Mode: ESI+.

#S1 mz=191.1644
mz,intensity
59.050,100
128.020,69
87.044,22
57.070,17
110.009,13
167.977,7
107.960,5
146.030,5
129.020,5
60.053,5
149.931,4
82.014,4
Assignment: C10H23O3+; most likely C10H22O3 as [M+H]+. No structure assigned. Likely class: Organooxygen compounds. Confidence 0.90. RT = 4.6 min.
Ranked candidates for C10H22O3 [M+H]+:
  1-(1-butoxypropan-2-yloxy)propan-2-ol, CCCCOCC(C)OCC(C)O: 27%
  2-(2-butoxypropoxy)propan-1-ol, CCCCOC(C)COC(C)CO: 5%
  3-(3-butoxypropoxy)propan-1-ol, CCCCOCCCOCCCO (in silico): 3%
  1-(2-butoxypropoxy)propan-2-ol, CCCCOC(C)COCC(C)O: 3%
  something else: 62%
Peak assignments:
  57.070: C4H9+ (loss of C6H14O3)
  59.050: C3H7O+ (loss of C7H16O2)
  87.044: C4H7O2+ (loss of C6H16O)

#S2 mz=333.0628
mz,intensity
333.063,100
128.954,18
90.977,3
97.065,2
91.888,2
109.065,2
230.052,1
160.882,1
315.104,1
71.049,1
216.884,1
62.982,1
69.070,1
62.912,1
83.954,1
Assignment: Composition C12H14N4NaO4S+; not identified further. This ion alone may not settle the call. RT = 4.4 min

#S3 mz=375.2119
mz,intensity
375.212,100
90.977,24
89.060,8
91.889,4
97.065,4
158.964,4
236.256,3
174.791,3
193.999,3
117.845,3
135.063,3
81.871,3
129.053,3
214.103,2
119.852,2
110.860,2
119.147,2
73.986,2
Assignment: By mass alone: 97.065 C6H9O+, 89.060 C4H9O2+. RT = 5.1 min

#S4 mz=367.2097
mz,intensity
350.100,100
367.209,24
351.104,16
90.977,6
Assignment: Composition C18H32NaO6+; not identified further. This ion alone may not settle the call. Much of the strong signal is not assigned to this ion. RT = 4.2 min

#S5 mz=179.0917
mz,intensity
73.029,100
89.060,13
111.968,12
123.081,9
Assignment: [M+H]+ of C7H14O5; best candidate, uncertain: 2-[2-(2-hydroxyethoxy)ethoxy]ethyl formate, O=COCCOCCOCCO. Confidence 0.51. RT = 4.3 min.
Ranked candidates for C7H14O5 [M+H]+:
  2-[2-(2-hydroxyethoxy)ethoxy]ethyl formate, O=COCCOCCOCCO: 51%
  something else: 49%
Peak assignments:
  73.029: C3H5O2+ (loss of C4H10O3)
  89.060: C4H9O2+ (loss of C3H6O3)

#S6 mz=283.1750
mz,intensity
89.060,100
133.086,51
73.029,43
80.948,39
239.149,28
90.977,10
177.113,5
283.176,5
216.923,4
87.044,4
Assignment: [M+H]+ of C12H26O7; probably Hexaethylene glycol, OCCOCCOCCOCCOCCOCCO or a near isomer. Likely class: Organooxygen compounds. Confidence 0.76. RT = 4.9 min.
Ranked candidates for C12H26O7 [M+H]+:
  Hexaethylene glycol, OCCOCCOCCOCCOCCOCCO: 45%
  something else: 55%
Peak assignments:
  73.029: C3H5O2+
  87.044: C4H7O2+ (loss of C8H20O5)
  89.060: C4H9O2+ (loss of C8H18O5)
  133.086: C6H13O3+ (loss of C6H14O4)
  177.113: C8H17O4+ (loss of C4H10O3)
  239.149: C10H23O6+ (loss of C2H4O)
  283.176: precursor

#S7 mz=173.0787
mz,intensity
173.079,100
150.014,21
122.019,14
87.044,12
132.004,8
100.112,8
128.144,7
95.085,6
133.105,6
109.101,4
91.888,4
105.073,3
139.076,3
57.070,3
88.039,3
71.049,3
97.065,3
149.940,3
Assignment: Composition C6H14NaO4+; not identified further. This ion alone may not settle the call. RT = 4.8 min

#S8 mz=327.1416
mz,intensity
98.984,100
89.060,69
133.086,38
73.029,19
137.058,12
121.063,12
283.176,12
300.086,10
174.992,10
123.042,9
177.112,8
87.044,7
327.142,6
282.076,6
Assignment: Tentative composition C14H24NaO7+. This ion alone may not settle the call. Confidence 0.74. RT = 4.8 min.
Peak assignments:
  73.029: C3H5O2+
  87.044: C4H7O2+
  89.060: C4H9O2+
  121.063: C6H10NaO+
  123.042: C5H8NaO2+
  133.086: C6H13O3+ (loss of C8H11NaO4)
  137.058: C6H10NaO2+ (loss of C8H14O5)
  177.112: C8H17O4+ (loss of C6H7NaO3)
  327.142: precursor

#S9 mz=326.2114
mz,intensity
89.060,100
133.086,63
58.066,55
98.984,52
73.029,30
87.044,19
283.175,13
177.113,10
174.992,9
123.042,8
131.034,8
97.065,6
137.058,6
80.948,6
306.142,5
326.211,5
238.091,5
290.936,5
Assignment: Tentative composition C21H28NO2+. Confidence 0.58. RT = 4.4 min.
Peak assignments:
  58.066: C3H8N+
  73.029: C3H5O2+
  87.044: C4H7O2+
  97.065: C6H9O+
  326.211: precursor

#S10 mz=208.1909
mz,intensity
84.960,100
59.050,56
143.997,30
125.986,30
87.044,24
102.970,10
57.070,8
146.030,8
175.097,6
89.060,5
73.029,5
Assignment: C10H26NO3+; most likely C10H22O3 as [M+NH4]+. No structure assigned. Much of the strong signal is not assigned to this ion. RT = 4.7 min

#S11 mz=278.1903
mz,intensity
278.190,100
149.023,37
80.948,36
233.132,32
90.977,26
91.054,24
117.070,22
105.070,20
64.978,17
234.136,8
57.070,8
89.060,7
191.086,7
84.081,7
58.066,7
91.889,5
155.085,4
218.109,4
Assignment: Composition C20H24N+; not identified further. RT = 4.9 min

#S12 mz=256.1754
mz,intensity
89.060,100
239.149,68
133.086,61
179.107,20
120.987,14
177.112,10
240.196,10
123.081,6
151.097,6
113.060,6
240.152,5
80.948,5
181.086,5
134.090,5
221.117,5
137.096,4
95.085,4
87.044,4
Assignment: Likely pentaethylene glycol, OCCOCCOCCOCCOCCO (C10H22O6, [M+NH4]+). Likely class: Organooxygen compounds. Confidence 0.87. RT = 4.6 min.
Ranked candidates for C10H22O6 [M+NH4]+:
  pentaethylene glycol, OCCOCCOCCOCCOCCO: 87%
  something else: 13%
Peak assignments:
  87.044: C4H7O2+ (loss of C6H19NO4)
  89.060: C4H9O2+ (*CCOCCO)
  95.085: C7H11+ (loss of C3H15NO6)
  113.060: C6H9O2+ (loss of C4H17NO4)
  123.081: C8H11O+ (loss of C2H15NO5)
  133.086: C6H13O3+ (*CCOCCOCCO)
  137.096: C9H13O+ (loss of CH13NO5)
  151.097: C6H15O4+ (*OCCOCCOCCO)
  177.112: C8H17O4+ (*CCOCCOCCOCCO)
  239.149: C10H23O6+ (loss of NH3)

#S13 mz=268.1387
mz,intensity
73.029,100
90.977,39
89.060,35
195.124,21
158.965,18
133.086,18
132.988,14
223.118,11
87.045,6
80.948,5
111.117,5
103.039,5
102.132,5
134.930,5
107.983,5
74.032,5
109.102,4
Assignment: Neutral losses: CH3NO to 223.118. By mass alone: 133.086 C6H13O3+, 111.117 C8H15+, 103.039 C4H7O3+, 89.060 C4H9O2+, 87.045 C4H7O2+, 73.029 C3H5O2+. RT = 4.7 min

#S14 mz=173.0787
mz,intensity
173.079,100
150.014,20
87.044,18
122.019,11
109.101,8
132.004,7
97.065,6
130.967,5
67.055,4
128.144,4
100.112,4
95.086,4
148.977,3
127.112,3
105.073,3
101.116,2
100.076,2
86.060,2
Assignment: Composition C6H14NaO4+; not identified further. This ion alone may not settle the call. RT = 4.2 min

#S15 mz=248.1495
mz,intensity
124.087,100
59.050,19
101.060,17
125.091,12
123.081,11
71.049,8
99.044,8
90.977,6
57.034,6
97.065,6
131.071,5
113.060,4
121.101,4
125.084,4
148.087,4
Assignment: Tentative composition C12H26NS2+. This spectrum alone may not be enough to confirm it. Much of the strong signal is not assigned to this ion. RT = 4.7 min

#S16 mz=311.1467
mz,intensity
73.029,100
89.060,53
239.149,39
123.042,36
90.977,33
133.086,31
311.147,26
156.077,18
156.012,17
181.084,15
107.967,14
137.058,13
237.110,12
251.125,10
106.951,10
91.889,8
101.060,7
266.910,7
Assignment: Tentative composition C14H24NaO6+. Confidence 0.83. RT = 4.6 min.
Peak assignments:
  73.029: C3H5O2+
  89.060: C4H9O2+
  101.060: C5H9O2+
  123.042: C5H8NaO2+ (loss of C9H16O4)
  133.086: C6H13O3+ (loss of C8H11NaO3)
  137.058: C6H10NaO2+ (loss of C8H14O4)
  181.084: C8H14NaO3+ (loss of C6H10O3)
  237.110: C11H18NaO4+ (loss of C3H6O2)
  239.149: C10H23O6+ (loss of C4HNa)
  251.125: C12H20NaO4+ (loss of C2H4O2)
  311.147: precursor

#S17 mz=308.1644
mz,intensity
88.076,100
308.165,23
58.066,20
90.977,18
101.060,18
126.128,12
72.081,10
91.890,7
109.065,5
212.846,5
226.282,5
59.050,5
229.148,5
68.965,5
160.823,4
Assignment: Ranked ion formulas (unconfirmed): C20H22NO2+ 0.90. The first would be C20H21NO2 as [M+H]+. Assuming C20H22NO2+: assigned ions: 126.128 C8H16N+, 109.065 C7H9O+, 101.060 C5H9O2+, 88.076 C4H10NO+, 72.081 C4H10N+, 59.050 C3H7O+, 58.066 C3H8N+. RT = 4.3 min

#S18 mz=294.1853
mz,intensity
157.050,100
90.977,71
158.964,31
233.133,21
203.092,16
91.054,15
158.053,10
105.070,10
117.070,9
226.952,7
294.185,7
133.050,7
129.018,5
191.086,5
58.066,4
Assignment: Composition C20H24NO+; not identified further. Much of the strong signal is not assigned to this ion. RT = 4.7 min

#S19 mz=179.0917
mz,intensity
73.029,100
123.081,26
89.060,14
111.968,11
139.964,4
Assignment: [M+H]+ of C7H14O5; best candidate, uncertain: 2-[2-(2-hydroxyethoxy)ethoxy]ethyl formate, O=COCCOCCOCCO. Confidence 0.51. RT = 4.7 min.
Ranked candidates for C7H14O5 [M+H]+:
  2-[2-(2-hydroxyethoxy)ethoxy]ethyl formate, O=COCCOCCOCCO: 51%
  something else: 49%
Peak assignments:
  73.029: C3H5O2+ (loss of C4H10O3)
  89.060: C4H9O2+ (loss of C3H6O3)

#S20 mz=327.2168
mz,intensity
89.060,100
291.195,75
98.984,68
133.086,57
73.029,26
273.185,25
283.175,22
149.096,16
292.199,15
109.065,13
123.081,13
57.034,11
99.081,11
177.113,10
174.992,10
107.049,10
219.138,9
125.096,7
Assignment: Tentative composition C18H31O5+. This ion alone may not settle the call. Confidence 0.74. RT = 4.2 min.
Peak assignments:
  57.034: C3H5O+
  73.029: C3H5O2+
  99.081: C6H11O+
  107.049: C7H7O+
  109.065: C7H9O+
  123.081: C8H11O+
  125.096: C8H13O+
  149.096: C10H13O+ (loss of C8H18O4)
  273.185: C18H25O2+ (loss of 3 H2O)
  291.195: C18H27O3+ (loss of 2 H2O)

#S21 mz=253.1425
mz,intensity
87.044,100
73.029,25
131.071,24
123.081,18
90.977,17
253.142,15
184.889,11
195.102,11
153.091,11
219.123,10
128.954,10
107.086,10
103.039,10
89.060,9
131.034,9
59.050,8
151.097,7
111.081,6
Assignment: Neutral losses: C6H10O4 to 107.086. By mass alone: 153.091 C9H13O2+, 151.097 C6H15O4+, 131.071 C6H11O3+, 131.034 C5H7O4+, 123.081 C8H11O+, 111.081 C7H11O+, 107.086 C8H11+, 103.039 C4H7O3+, 89.060 C4H9O2+, 87.044 C4H7O2+, 73.029 C3H5O2+, 59.050 C3H7O+. RT = 4.4 min

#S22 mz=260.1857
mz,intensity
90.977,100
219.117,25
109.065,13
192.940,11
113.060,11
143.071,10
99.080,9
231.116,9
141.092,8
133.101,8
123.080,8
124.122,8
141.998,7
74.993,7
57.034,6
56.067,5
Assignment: Tentative composition C13H26NO4+. Much of the strong signal is not assigned to this ion. RT = 4.3 min

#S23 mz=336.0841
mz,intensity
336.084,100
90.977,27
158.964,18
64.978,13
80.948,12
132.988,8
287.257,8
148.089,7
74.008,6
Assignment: Composition C17H15NNaO5+; not identified further. This ion alone may not settle the call. RT = 4.6 min

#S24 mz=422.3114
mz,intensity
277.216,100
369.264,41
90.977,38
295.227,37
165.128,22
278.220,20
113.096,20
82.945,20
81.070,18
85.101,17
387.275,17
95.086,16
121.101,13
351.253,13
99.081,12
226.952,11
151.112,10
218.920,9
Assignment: Tentatively the lipid MG 18:1;O3 (C21H40O7, [M+NH4]+). Confidence 0.50. RT = 4.8 min.
Peak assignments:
  81.070: C6H9+
  85.101: C6H13+
  95.086: C7H11+
  99.081: C6H11O+
  113.096: C7H13O+
  121.101: C9H13+
  151.112: C10H15O+
  165.128: C11H17O+
  277.216: C18H29O2+ (loss of C3H15NO5)
  295.227: C18H31O3+ (loss of C3H13NO4)
  351.253: C21H35O4+ (loss of H9NO3)
  369.264: C21H37O5+ (loss of 2 H2O + NH3)
  387.275: C21H39O6+ (loss of H2O + NH3)

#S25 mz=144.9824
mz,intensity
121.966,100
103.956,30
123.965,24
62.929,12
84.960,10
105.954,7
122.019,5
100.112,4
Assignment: Likely inorganic or metal-containing ion. Confidence 0.80. RT = 4.3 min

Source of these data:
Mass spectrometer: Q Exactive
Study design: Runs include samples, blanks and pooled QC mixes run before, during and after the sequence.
Sample: method: start of sequence; run type: pooled QC
Study: Laboratory UC Berkeley Metabolomics
